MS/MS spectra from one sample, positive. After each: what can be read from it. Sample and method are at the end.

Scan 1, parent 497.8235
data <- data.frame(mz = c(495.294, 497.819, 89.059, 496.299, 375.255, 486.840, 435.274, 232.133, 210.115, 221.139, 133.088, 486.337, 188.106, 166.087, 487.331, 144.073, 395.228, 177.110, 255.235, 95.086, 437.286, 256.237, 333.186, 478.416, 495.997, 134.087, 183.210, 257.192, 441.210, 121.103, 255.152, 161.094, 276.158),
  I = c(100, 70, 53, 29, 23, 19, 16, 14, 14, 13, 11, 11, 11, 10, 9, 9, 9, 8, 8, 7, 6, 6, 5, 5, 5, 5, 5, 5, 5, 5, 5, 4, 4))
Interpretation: Fragments with one fitting formula: 95.086 C7H11+, 89.059 C4H9O2+. Often a marker: 89.059 (polyethylene glycol unit); isomers are possible. It comes off at 410 s.

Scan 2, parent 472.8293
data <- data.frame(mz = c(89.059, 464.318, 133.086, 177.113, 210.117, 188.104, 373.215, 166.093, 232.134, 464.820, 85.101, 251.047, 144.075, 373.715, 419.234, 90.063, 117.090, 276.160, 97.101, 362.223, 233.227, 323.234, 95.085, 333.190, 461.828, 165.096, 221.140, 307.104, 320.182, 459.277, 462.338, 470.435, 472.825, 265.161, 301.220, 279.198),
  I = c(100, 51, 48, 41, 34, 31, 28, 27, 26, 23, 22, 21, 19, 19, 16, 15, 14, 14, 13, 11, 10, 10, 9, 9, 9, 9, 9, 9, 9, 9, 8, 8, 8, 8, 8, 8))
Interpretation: Fragments with one fitting formula: 133.086 C6H13O3+, 89.059 C4H9O2+, 85.101 C6H13+. Often a marker: 133.086 (polyethylene glycol unit), 89.059 (polyethylene glycol unit); isomers are possible. It comes off at 411 s.

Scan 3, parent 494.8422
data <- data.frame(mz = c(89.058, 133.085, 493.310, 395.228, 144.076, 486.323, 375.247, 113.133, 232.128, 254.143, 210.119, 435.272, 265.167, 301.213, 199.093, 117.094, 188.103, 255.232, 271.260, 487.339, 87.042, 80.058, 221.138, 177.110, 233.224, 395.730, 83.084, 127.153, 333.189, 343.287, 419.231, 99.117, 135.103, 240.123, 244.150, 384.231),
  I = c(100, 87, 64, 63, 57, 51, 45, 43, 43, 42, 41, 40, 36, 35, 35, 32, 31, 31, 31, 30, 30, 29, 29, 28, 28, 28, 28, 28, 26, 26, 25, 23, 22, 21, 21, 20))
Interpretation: Fragments with one fitting formula: 113.133 C8H17+, 99.117 C7H15+. It comes off at 411 s.

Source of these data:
Organism or sample type: Homo sapiens
Mass spectrometer: maXis
Study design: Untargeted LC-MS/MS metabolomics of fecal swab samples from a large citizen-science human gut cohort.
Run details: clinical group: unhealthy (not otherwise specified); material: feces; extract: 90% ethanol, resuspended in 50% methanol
Dataset: AmericanGut3K dataset
Keywords: Fecal
Repository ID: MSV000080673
